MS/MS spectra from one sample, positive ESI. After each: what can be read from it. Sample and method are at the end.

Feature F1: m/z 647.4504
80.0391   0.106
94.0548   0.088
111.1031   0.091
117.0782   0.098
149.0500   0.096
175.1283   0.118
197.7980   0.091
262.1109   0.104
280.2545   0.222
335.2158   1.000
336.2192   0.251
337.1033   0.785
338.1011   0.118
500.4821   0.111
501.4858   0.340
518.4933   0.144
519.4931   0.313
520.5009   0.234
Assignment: Tentative composition C36H64NaO8+. The call may need more than this one scan. Some main peaks are unassigned, so the spectrum may be mixed. Elutes at 478 s.

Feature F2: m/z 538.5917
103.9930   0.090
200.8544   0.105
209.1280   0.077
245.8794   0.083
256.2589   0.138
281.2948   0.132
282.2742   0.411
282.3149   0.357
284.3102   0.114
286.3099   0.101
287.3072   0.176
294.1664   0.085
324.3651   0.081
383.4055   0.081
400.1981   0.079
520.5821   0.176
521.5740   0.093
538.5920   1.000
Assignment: Tentative composition C36H76NO+. Elutes at 662 s.

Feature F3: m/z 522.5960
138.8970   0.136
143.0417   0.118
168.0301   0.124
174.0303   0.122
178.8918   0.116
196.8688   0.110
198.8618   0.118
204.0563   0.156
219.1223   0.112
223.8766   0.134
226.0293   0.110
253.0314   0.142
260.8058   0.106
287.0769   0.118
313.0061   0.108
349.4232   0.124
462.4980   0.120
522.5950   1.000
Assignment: Tentative composition C36H76N+. Some main peaks are unassigned, so the spectrum may be mixed. Elutes at 748 s.

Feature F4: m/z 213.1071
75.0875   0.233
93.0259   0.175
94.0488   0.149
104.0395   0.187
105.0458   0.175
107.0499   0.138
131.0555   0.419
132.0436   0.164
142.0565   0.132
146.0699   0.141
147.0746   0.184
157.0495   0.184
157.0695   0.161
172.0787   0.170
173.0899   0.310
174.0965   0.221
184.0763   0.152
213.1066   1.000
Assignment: Low-mass fragments fit 107.0499 C7H7O+. Elutes at 750 s.

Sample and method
Source given for the study: Porites
MS platform: maXis
Method: maXis QTOF
Data set: Coral Interface Metabolomics
